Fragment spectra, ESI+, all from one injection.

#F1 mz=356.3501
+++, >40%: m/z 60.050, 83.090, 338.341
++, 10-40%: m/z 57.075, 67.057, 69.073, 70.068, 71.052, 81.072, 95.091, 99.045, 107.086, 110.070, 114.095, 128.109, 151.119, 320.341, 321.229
Neutral losses: H2O to 338.341. Fragments with one fitting formula: 81.072 C6H9+. It comes off at 1.6 min.

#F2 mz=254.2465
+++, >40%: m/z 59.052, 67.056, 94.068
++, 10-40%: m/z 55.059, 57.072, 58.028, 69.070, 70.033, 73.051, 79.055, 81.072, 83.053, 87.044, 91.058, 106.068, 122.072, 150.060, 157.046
The ion is C16H32NO+. Another ion of the same compound would help confirm this. Much of the strong signal is not assigned to this ion. It comes off at 1.6 min.

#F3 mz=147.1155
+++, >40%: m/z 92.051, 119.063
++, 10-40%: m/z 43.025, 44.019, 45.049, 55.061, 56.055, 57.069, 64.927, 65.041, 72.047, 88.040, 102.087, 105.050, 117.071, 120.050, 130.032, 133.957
Fragments with one fitting formula: 88.040 C3H6NO2+, 57.069 C4H9+. It comes off at 1.7 min.

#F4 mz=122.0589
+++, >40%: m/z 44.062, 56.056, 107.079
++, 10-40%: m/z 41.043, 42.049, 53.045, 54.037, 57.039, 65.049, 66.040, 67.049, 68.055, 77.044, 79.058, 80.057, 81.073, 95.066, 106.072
Best ion formula, uncertain: C7H8NO+. Possibly formed in the source. Much of the strong signal is not assigned to this ion. It comes off at 1.7 min.

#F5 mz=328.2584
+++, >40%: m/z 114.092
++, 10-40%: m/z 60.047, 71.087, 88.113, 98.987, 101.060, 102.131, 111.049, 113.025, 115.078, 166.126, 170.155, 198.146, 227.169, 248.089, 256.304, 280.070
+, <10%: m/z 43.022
Fragments with one fitting formula: 113.025 C5H5O3+, 88.113 C5H14N+, 71.087 C5H11+. It comes off at 1.6 min.

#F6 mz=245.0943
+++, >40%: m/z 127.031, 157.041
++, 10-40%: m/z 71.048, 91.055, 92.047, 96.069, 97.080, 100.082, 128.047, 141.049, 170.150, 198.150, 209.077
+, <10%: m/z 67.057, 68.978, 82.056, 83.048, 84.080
Fragments with one fitting formula: 91.055 C7H7+, 84.080 C5H10N+. It comes off at 1.6 min.

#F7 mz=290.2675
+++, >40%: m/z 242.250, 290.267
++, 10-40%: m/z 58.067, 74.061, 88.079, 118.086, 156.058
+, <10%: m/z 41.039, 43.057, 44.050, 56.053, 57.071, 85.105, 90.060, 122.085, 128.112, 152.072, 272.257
Formula candidates: C16H36NO3+, score 0.67. Assuming C16H36NO3+: main product ions: 242.250 C15H32NO+, 118.086 C5H12NO2+, 74.061 C3H8NO+, 57.071 C4H9+. It comes off at 1.6 min.

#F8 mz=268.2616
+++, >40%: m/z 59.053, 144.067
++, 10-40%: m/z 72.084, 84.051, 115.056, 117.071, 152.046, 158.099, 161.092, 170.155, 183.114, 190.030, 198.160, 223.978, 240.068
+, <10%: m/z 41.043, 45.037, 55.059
Not annotated. It comes off at 1.6 min.

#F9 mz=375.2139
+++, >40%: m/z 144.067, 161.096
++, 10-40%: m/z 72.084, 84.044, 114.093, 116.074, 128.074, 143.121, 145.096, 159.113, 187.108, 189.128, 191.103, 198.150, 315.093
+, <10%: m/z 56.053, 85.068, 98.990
Fragments with one fitting formula: 144.067 C6H10NO3+, 143.121 C7H15N2O+. It comes off at 1.6 min.

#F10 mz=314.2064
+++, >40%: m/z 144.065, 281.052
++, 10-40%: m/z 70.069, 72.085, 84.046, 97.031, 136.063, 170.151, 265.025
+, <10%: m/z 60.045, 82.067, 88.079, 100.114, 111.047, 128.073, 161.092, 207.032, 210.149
Fragments with one fitting formula: 161.092 C6H13N2O3+, 84.046 C4H6NO+, 82.067 C5H8N+, 60.045 C2H6NO+. It comes off at 1.7 min.

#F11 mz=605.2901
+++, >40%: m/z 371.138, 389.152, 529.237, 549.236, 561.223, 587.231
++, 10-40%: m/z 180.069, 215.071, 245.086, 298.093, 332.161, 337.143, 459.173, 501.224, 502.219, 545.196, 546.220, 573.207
Neutral losses: C4H8 to 549.236, C3H9N to 546.220. It comes off at 1.6 min.

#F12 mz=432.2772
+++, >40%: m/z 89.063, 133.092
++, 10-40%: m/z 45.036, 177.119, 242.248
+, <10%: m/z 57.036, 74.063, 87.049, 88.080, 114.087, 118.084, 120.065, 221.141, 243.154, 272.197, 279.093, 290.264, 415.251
Best ion formula, uncertain: C18H42NO10+. This spectrum alone may not be enough to confirm it. Much of the strong signal is not assigned to this ion. It comes off at 1.6 min.

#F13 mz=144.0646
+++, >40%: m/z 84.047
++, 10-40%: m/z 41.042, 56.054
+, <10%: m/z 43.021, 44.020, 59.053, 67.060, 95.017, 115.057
Best ion formula, uncertain: C6H10NO3+. This spectrum alone may not be enough to confirm it. Much of the strong signal is not assigned to this ion. It comes off at 1.6 min.

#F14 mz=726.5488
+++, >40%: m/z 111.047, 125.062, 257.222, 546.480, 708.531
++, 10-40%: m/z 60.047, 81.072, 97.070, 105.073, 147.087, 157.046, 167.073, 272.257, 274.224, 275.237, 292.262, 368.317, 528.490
Fragments with one fitting formula: 125.062 C7H9O2+, 81.072 C6H9+. It comes off at 1.6 min.

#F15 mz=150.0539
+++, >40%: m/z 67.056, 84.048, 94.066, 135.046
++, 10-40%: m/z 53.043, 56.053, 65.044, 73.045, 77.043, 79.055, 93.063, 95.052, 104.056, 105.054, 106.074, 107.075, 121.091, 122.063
Best ion formula, uncertain: C8H8NO2+. Much of the strong signal is not assigned to this ion. It comes off at 1.6 min.

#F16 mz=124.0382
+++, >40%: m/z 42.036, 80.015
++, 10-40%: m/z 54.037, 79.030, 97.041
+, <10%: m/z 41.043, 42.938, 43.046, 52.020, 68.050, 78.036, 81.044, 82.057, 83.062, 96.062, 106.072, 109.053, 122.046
Fragments with one fitting formula: 80.015 C4H2NO+. It comes off at 1.6 min.

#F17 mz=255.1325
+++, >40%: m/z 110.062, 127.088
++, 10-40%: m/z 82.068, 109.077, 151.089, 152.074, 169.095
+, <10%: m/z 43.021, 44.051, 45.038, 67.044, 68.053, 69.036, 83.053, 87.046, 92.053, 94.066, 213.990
Best ion formula, uncertain: C12H19N2O4+. (p = 0.53). It comes off at 1.7 min.
Peak formulas, by exact mass: 109.077: C6H9N2+ | 110.062: C6H8NO+ | 127.088: C6H11N2O+

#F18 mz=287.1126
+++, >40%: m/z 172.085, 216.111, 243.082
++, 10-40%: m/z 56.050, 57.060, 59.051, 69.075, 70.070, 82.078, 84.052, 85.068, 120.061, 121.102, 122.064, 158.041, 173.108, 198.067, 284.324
Fragments with one fitting formula: 121.102 C9H13+, 59.051 C3H7O+, 56.050 C3H6N+. It comes off at 1.6 min.

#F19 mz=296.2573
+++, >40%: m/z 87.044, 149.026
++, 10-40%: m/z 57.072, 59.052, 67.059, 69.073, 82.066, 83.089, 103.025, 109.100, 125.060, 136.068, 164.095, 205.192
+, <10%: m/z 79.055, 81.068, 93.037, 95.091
Best ion formula, uncertain: C18H34NO2+. Much of the strong signal is not assigned to this ion. The spectrum may be mixed. It comes off at 1.6 min.

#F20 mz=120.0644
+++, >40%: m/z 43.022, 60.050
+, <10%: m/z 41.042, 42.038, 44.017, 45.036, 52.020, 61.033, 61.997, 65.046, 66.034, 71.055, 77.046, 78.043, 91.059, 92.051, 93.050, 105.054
The ion is C4H10NO3+. Much of the strong signal is not assigned to this ion. It comes off at 1.6 min.

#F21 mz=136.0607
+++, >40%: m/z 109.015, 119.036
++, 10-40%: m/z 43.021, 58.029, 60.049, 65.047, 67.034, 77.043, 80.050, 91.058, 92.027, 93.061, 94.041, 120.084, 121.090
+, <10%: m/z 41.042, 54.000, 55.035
Best ion formula, uncertain: C5H6N5+. This spectrum alone may not be enough to confirm it. It comes off at 1.6 min.

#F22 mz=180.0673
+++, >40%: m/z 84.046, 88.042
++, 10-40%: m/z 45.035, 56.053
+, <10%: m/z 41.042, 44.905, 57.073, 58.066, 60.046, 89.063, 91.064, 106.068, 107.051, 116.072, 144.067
Fragments with one fitting formula: 116.072 C5H10NO2+, 84.046 C4H6NO+, 60.046 C2H6NO+. It comes off at 1.6 min.

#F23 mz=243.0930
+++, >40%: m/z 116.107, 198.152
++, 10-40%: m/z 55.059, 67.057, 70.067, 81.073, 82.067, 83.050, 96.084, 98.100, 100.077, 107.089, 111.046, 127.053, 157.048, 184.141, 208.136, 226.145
Best ion formula, uncertain: C8H16N2NaO5+. Another ion of the same compound would help confirm this. Much of the strong signal is not assigned to this ion. It comes off at 1.6 min.

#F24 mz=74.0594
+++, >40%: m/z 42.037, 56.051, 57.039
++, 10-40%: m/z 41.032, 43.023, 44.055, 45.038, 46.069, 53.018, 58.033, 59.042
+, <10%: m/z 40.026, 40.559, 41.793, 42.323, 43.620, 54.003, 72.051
Likely formula C3H7NO ([M+H]+, ion C3H8NO+). Much of the strong signal is not assigned to this ion. It comes off at 1.6 min.

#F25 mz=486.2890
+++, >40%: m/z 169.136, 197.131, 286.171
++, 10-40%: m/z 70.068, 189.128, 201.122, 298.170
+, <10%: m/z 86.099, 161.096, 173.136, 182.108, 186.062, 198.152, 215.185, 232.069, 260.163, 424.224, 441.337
Best ion formula, uncertain: C22H40N5O7+. This scan alone may not settle the call. (p = 0.73). It comes off at 1.6 min.
Peak formulas, by exact mass: 86.099: C5H12N+ | 169.136: C9H17N2O+ | 189.128: C13H17O+ | 197.131: C10H17N2O2+ | 198.152: C11H20NO2+ | 232.069: C6H10N5O5+ | 260.163: C11H22N3O4+ | 424.224: C19H30N5O6+

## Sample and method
Organism: Haliotis discus hannai
Instrument: ABI Sciex 5600 TripleTOF
Study design: Juvenile Pacific abalone were acclimated at 10 °C or 30 °C for 62 days, then exposed to acute 31 °C heat stress. Hepatopancreas metabolomes were compared before and after heat exposure to study metabolic adaptation to heat.
Treatment: 31 °C acute heat for 3 hours
Material: hepatopancreas
Acclimation: 30 °C for 62 days
Method: positive ion mode, HILIC
Sample: heat exposure: group H exposure to 31°C for 3hours
Study: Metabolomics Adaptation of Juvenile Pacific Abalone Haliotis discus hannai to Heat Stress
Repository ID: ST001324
